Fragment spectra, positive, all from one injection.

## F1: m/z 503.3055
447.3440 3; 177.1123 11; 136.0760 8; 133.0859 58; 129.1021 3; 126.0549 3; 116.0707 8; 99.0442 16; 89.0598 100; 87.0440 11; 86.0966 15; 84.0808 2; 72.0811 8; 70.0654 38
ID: Small ions: 136.0760 C8H10NO+, 133.0859 C6H13O3+, 116.0707 C5H10NO2+, 99.0442 C5H7O2+, 89.0598 C4H9O2+, 87.0440 C4H7O2+, 86.0966 C5H12N+, 72.0811 C4H10N+, 70.0654 C4H8N+. Eluted at 2.9 min.

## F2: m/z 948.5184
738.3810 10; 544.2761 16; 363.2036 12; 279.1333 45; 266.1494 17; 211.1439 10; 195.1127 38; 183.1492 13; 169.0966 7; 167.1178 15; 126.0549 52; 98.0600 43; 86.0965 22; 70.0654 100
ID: Small ions: 167.1178 C9H15N2O+, 126.0549 C6H8NO2+, 98.0600 C5H8NO+, 86.0965 C5H12N+, 70.0654 C4H8N+. Eluted at 2.9 min.

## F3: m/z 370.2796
325.2214 43 [C15H33O7+]; 209.1383 6 [C9H21O5+]; 205.1432 5; 191.1278 15 [C9H19O4+]; 161.1173 17 [C8H17O3+]; 147.1017 34 [C7H15O3+]; 133.0860 43 [C6H13O3+]; 117.0910 4 [C6H13O2+]; 103.0752 48 [C5H11O2+]; 101.0595 12 [C5H9O2+]; 89.0597 100 [C4H9O2+]; 86.0965 5; 70.0654 17; 59.0496 54 [C3H7O+]
ID: Best ion formula, uncertain: C17H40NO7+. Confidence 0.64. Eluted at 2.9 min.
Chance of each structure for C17H36O7 [M+NH4]+: CCCCOCCOCCOCCOCCOCCOCCOC: 19%; COCCOCCOCCOCCOCCOCCOC(C)(C)C: 3%; other: 78%

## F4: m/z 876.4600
632.3392 13; 535.2877 11; 438.2345 34; 341.1810 11; 245.1284 10 [C14H17N2O2+]; 227.1024 9 [C10H15N2O4+]; 226.1189 37 [C10H16N3O3+]; 217.1337 19 [C13H17N2O+]; 195.1132 25 [C10H15N2O2+]; 126.0549 35 [C6H8NO2+]; 120.0807 27 [C8H10N+]; 101.0709 10 [C4H9N2O+]; 98.0599 26 [C5H8NO+]; 70.0654 100 [C4H8N+]
ID: Best ion formula, uncertain: C44H62N9O10+. Confidence 0.66. Eluted at 2.9 min.

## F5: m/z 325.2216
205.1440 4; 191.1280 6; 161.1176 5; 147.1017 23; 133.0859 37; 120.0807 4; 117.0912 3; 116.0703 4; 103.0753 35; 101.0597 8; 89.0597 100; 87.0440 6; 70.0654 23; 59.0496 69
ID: Small ions: 147.1017 C7H15O3+, 133.0859 C6H13O3+, 103.0753 C5H11O2+, 101.0597 C5H9O2+, 89.0597 C4H9O2+, 87.0440 C4H7O2+, 70.0654 C4H8N+, 59.0496 C3H7O+. Eluted at 2.9 min.

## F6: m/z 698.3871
504.2811 37 [C25H38N5O6+]; 407.2285 29 [C20H31N4O5+]; 310.1750 73 [C15H24N3O4+]; 213.1231 78 [C10H17N2O3+]; 195.1128 36 [C10H15N2O2+]; 167.1173 13 [C9H15N2O+]; 147.0760 17 [C5H11N2O3+]; 130.0495 7 [C5H8NO3+]; 126.0549 42 [C6H8NO2+]; 116.0705 14 [C5H10NO2+]; 98.0598 30 [C5H8NO+]; 86.0965 18 [C5H12N+]; 84.0446 8 [C4H6NO+]; 70.0654 100 [C4H8N+]
ID: [M+H]+ of C35H51N7O8; a weak lead is O=C(O)C1CCCN1C(=O)C1CCCN1C(=O)C1CCCN1C(=O)C1CCCN1C(=O)C1CCCN1C(=O)C1CCCN1C(=O)C1CCCN1 or something close to it. Class: Carboxylic acids and derivatives. Confidence 0.52. Eluted at 2.9 min.
Chance of each structure for C35H51N7O8 [M+H]+: O=C(O)C1CCCN1C(=O)C1CCCN1C(=O)C1CCCN1C(=O)C1CCCN1C(=O)C1CCCN1C(=O)C1CCCN1C(=O)C1CCCN1: 42%; other: 58%

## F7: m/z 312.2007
133.0860 28 [C6H13O3+]; 131.1065 10 [C7H15O2+]; 117.0910 49 [C6H13O2+]; 117.0544 19 [C5H9O3+]; 103.0752 43 [C5H11O2+]; 103.0390 75 [C4H7O3+]; 101.0596 11 [C5H9O2+]; 89.0598 45 [C4H9O2+]; 87.0806 18 [C5H11O+]; 87.0442 26 [C4H7O2+]; 86.0963 8; 73.0650 80 [C4H9O+]; 70.0655 23; 59.0496 100 [C3H7O+]
ID: Best ion formula, uncertain: C13H30NO7+. The call may need more than this one scan. Confidence 0.53. Eluted at 3.0 min.

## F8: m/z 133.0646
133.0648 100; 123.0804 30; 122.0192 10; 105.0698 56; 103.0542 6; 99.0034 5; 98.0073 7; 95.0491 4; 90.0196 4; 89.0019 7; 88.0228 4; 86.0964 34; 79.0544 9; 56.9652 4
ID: Neutral losses: CO to 105.0698, CH2O to 103.0542. Small ions: 105.0698 C8H9+, 103.0542 C8H7+, 86.0964 C5H12N+, 79.0544 C6H7+. Eluted at 3.0 min.

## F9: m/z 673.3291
673.3350 54 [C34H46N6NaO7+ (precursor)]; 598.6902 7; 440.5382 6; 295.1270 7; 287.1768 6; 269.8192 6; 86.0964 22 [C5H12N+]; 72.0811 6 [C4H10N+]; 70.0654 100 [C4H8N+]; 51.9590 5
ID: Best ion formula, uncertain: C34H46N6NaO7+. Another ion of the same compound would help confirm this. Confidence 0.65. Eluted at 3.0 min.

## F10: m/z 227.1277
227.1279 100 [C12H19O4+ (precursor)]; 189.1119 30 [C9H17O4+]; 181.9511 14; 163.9402 14; 162.0073 15; 135.0804 6 [C9H11O+]; 125.0961 40 [C8H13O+]; 107.0856 12 [C8H11+]; 97.1011 32 [C7H13+]; 84.9598 19; 83.0857 11 [C6H11+]; 81.0701 11 [C6H9+]; 67.0546 11 [C5H7+]; 55.0548 13 [C4H7+]
ID: Best ion formula, uncertain: C12H19O4+. Confidence 0.72. Eluted at 3.1 min.

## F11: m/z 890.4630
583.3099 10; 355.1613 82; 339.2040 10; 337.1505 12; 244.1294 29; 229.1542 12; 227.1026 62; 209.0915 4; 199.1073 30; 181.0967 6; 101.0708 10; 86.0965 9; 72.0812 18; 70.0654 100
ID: Small ions: 101.0708 C4H9N2O+, 86.0965 C5H12N+, 72.0812 C4H10N+, 70.0654 C4H8N+. Eluted at 3.1 min.

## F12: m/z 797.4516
601.3340 22; 504.2807 17 [C25H38N5O6+]; 480.2811 22 [C23H38N5O6+]; 407.2288 69; 310.1751 57 [C15H24N3O4+]; 229.1540 14 [C11H21N2O3+]; 213.1233 82 [C10H17N2O3+]; 195.1127 43 [C10H15N2O2+]; 167.1179 18 [C9H15N2O+]; 155.0815 14 [C7H11N2O2+]; 126.0548 54 [C6H8NO2+]; 116.0705 13 [C5H10NO2+]; 98.0600 33 [C5H8NO+]; 70.0654 100 [C4H8N+]
ID: Likely formula C40H60N8O9 ([M+H]+, ion C40H61N8O9+). Class: Carboxylic acids and derivatives. Confidence 0.82. Eluted at 3.1 min.

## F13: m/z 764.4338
505.2825 11; 504.2806 98 [C25H38N5O6+]; 407.2291 36 [C20H31N4O5+]; 310.1754 100 [C15H24N3O4+]; 213.1232 94 [C10H17N2O3+]; 195.1129 39 [C10H15N2O2+]; 167.1182 7 [C9H15N2O+]; 155.0701 6 [C8H11O3+]; 126.0549 55 [C6H8NO2+]; 116.0704 16 [C5H10NO2+]; 98.0598 36 [C5H8NO+]; 86.0965 26 [C5H12N+]; 79.0546 5 [C6H7+]; 70.0654 91 [C4H8N+]
ID: Best ion formula, uncertain: C40H58N7O8+. Confidence 0.54. Eluted at 3.2 min.

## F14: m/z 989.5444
729.3888 18; 535.2884 33; 438.2343 60; 341.1815 22; 323.1713 15; 227.1028 12; 226.1184 71 [C10H16N3O3+]; 198.1232 11 [C9H16N3O2+]; 195.1124 47 [C10H15N2O2+]; 167.1179 16 [C9H15N2O+]; 126.0550 56 [C6H8NO2+]; 98.0600 46 [C5H8NO+]; 86.0965 14 [C5H12N+]; 70.0653 100 [C4H8N+]
ID: Best ion formula, uncertain: C50H73N10O11+. Confidence 0.58. Eluted at 3.2 min.

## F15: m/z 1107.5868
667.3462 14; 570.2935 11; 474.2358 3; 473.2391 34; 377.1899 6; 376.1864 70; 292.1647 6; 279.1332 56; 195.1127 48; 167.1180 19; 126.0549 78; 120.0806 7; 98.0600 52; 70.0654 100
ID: Small ions: 167.1180 C9H15N2O+, 126.0549 C6H8NO2+, 120.0806 C8H10N+, 98.0600 C5H8NO+, 70.0654 C4H8N+. Eluted at 3.2 min.

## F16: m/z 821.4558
505.2854 9; 504.2816 79 [C25H38N5O6+]; 407.2286 53; 310.1756 81 [C15H24N3O4+]; 213.1234 100 [C10H17N2O3+]; 195.1127 34 [C10H15N2O2+]; 167.1178 13 [C9H15N2O+]; 155.0815 13 [C7H11N2O2+]; 126.0550 44 [C6H8NO2+]; 120.0808 40 [C8H10N+]; 116.0705 13 [C5H10NO2+]; 98.0601 30 [C5H8NO+]; 86.0965 11 [C5H12N+]; 70.0654 72 [C4H8N+]
ID: Likely formula C42H60N8O9 ([M+H]+, ion C42H61N8O9+). Class: Polypeptides. Confidence 0.82. Eluted at 3.3 min.

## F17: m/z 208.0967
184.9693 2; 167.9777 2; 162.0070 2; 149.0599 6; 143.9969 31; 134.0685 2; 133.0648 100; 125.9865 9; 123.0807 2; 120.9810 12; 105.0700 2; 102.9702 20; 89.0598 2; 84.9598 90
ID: The ion is C11H14NO3+. Much of the strong signal is not assigned to this ion. Eluted at 3.3 min.

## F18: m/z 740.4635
447.3474 2; 221.1387 2; 177.1122 17 [C8H17O4+ (*CCOCCOCCOCCO)]; 175.0968 3; 134.0891 2; 133.0859 56 [C6H13O3+ (*CCOCCOCCO)]; 131.0701 5 [C6H11O3+]; 117.0908 3; 107.0704 3; 89.0598 100 [C4H9O2+ (*CCOCCO)]; 87.0442 17 [C4H7O2+]; 86.0964 2; 73.0651 3; 70.0654 6
ID: Likely HO-PEG16-OH, OCCOCCOCCOCCOCCOCCOCCOCCOCCOCCOCCOCCOCCOCCOCCOCCO (C32H66O17, [M+NH4]+). Class: Organooxygen compounds. Confidence 0.84. Eluted at 3.3 min.
Chance of each structure for C32H66O17 [M+NH4]+: HO-PEG16-OH, OCCOCCOCCOCCOCCOCCOCCOCCOCCOCCOCCOCCOCCOCCOCCOCCO: 84%; other: 16%

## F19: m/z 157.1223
139.1118 43 [C9H15O+]; 125.0026 27; 121.1012 49 [C9H13+]; 111.1168 14 [C8H15+]; 97.1012 50 [C7H13+]; 97.0648 25 [C6H9O+]; 95.0855 37 [C7H11+]; 93.0699 48 [C7H9+]; 83.0493 15 [C5H7O+]; 81.0700 50 [C6H9+]; 79.0544 16 [C6H7+]; 69.0702 100 [C5H9+]; 67.0546 12 [C5H7+]; 55.0547 32 [C4H7+]
ID: [M+H]+ of C9H16O2; a weak lead is Delta-nonalactone, CCCCC1CCCC(=O)O1 or something close to it. Class: Lactones. Confidence 0.50. Eluted at 3.3 min.
Chance of each structure for C9H16O2 [M+H]+: Delta-nonalactone, CCCCC1CCCC(=O)O1: 28%; -Nonanolactone, CCCCCC1CCC(=O)O1: 14%; 3-Methyl-4-octanolide, CCCCC1OC(=O)CC1C: 5%; 4-Hydroxynonenal, CCCCCC(O)C=CC=O: 3%; other: 50%

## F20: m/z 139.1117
139.1118 100 [C9H15O+ (precursor)]; 121.1012 56 [C9H13+]; 97.1012 13 [C7H13+]; 97.0648 21 [C6H9O+]; 95.0855 53 [C7H11+]; 93.0699 57 [C7H9+]; 83.0493 13 [C5H7O+]; 81.0700 51 [C6H9+]; 79.0544 18 [C6H7+]; 74.0967 22; 69.0702 71 [C5H9+]; 67.0546 18 [C5H7+]; 56.9653 93; 55.0547 23 [C4H7+]
ID: The ion is C9H15O+. Confidence 1.00. Eluted at 3.3 min.
Chance of each structure: Trans,cis-2,6-Nonadienal, CCC=CCCC=CC=O as [M+H]+: 10%; 4-Hydroxynonenal, CCCCCC(O)C=CC=O as [M+H-H2O]+: 5%; 2-prop-2-enylcyclohexan-1-one, C=CCC1CCCCC1=O as [M+H]+: 3%; other: 82%

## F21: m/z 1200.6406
535.2870 24; 438.2352 37; 341.1819 22; 323.1714 12; 309.1555 14; 226.1188 59 [C10H16N3O3+]; 212.1037 15 [C9H14N3O3+]; 195.1132 28 [C10H15N2O2+]; 172.1115 16 [C12H14N+]; 155.0816 31 [C7H11N2O2+]; 127.0865 12 [C6H11N2O+]; 126.0549 52 [C6H8NO2+]; 98.0601 40 [C5H8NO+]; 70.0654 100 [C4H8N+]
ID: Best ion formula, uncertain: C59H86N13O14+. Confidence 0.53. Eluted at 3.3 min.

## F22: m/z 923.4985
585.3032 41; 323.1713 29; 305.1602 10; 263.1386 21 [C14H19N2O3+]; 226.1190 25 [C10H16N3O3+]; 166.0861 9 [C9H12NO2+]; 155.0818 26 [C7H11N2O2+]; 155.0701 11 [C8H11O3+]; 127.0868 11 [C6H11N2O+]; 126.0550 15 [C6H8NO2+]; 115.0867 12 [C5H11N2O+]; 101.0711 31 [C4H9N2O+]; 84.0446 18 [C4H6NO+]; 70.0655 100 [C4H8N+]
ID: Likely formula C45H66N10O11 ([M+H]+, ion C45H67N10O11+). Class: Polypeptides. Confidence 0.85. Eluted at 3.4 min.

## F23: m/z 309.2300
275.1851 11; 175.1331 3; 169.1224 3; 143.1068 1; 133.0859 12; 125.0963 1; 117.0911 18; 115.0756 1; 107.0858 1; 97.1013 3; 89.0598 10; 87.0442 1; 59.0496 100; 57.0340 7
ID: Small ions: 117.0911 C6H13O2+, 89.0598 C4H9O2+, 59.0496 C3H7O+, 57.0340 C3H5O+. Eluted at 3.4 min.

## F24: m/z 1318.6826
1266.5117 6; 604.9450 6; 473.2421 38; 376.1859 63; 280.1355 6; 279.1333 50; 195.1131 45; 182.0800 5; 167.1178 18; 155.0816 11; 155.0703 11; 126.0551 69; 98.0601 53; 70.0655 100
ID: Small ions: 167.1178 C9H15N2O+, 155.0816 C7H11N2O2+, 155.0703 C8H11O3+, 126.0551 C6H8NO2+, 98.0601 C5H8NO+, 70.0655 C4H8N+. Eluted at 3.4 min.

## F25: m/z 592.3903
447.3465 3; 177.1121 14 [C8H17O4+]; 161.1172 19 [C8H17O3+]; 133.0859 53 [C6H13O3+]; 131.0702 4 [C6H11O3+]; 118.0944 1; 117.0910 81 [C6H13O2+]; 107.0703 2; 90.0631 1; 89.0597 100 [C4H9O2+]; 87.0441 11 [C4H7O2+]; 86.0966 3; 73.0651 66 [C4H9O+]; 70.0655 5
ID: [M+NH4]+ of C26H54O13; best candidate, uncertain: CCOCCOCCOCCOCCOCCOCCOCCOCCOCCOCCOCCOCCO. Class: Organooxygen compounds. Confidence 0.62. Eluted at 3.4 min.
Chance of each structure for C26H54O13 [M+NH4]+: CCOCCOCCOCCOCCOCCOCCOCCOCCOCCOCCOCCOCCO: 62%; other: 38%

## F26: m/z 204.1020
204.1018 5 [C12H14NO2+ (precursor)]; 176.9714 5; 163.0025 4; 162.0077 6; 146.9614 7; 139.9824 17; 133.0647 100 [C9H9O+]; 128.9504 5; 126.0552 4; 113.9635 7; 99.0442 4 [C5H7O2+]; 95.0487 5 [C6H7O+]; 84.9597 20; 60.0449 5 [C2H6NO+]
ID: Best ion formula, uncertain: C12H14NO2+. Confidence 0.81. Eluted at 3.4 min.

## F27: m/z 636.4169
177.1130 13 [C8H17O4+]; 164.1781 2; 161.1175 21 [C8H17O3+]; 133.0859 54 [C6H13O3+]; 131.0699 3; 120.0815 2; 117.0910 75 [C6H13O2+]; 116.0706 2; 89.0597 100 [C4H9O2+]; 87.0442 14 [C4H7O2+]; 86.0967 3; 73.0651 71 [C4H9O+]; 72.0811 3; 70.0654 16
ID: [M+NH4]+ of C28H58O14; best candidate, uncertain: CCOCCOCCOCCOCCOCCOCCOCCOCCOCCOCCOCCOCCOCCO. Class: Organooxygen compounds. Confidence 0.68. Eluted at 3.5 min.
Chance of each structure for C28H58O14 [M+NH4]+: CCOCCOCCOCCOCCOCCOCCOCCOCCOCCOCCOCCOCCOCCO: 68%; other: 32%

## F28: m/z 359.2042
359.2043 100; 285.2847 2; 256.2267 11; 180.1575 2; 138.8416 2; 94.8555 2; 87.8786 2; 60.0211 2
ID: The ion is C16H32NaO7+. Another ion of the same compound would help confirm this. Eluted at 3.5 min.

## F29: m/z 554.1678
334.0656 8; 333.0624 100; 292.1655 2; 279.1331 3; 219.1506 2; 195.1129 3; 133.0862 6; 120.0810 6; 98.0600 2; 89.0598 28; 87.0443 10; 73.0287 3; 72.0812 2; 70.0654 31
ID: Small ions: 133.0862 C6H13O3+, 120.0810 C8H10N+, 89.0598 C4H9O2+, 87.0443 C4H7O2+, 70.0654 C4H8N+. Eluted at 3.6 min.

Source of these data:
Species: Homo sapiens
MS platform: Q Exactive
Study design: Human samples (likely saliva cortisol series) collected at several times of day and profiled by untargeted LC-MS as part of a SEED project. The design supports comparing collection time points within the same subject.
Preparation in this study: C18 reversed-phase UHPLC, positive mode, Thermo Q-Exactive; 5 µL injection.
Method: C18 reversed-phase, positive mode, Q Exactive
Time: 12:00
Data set: SEED - - part 1 Jan 2018
Tags: SEED, Human
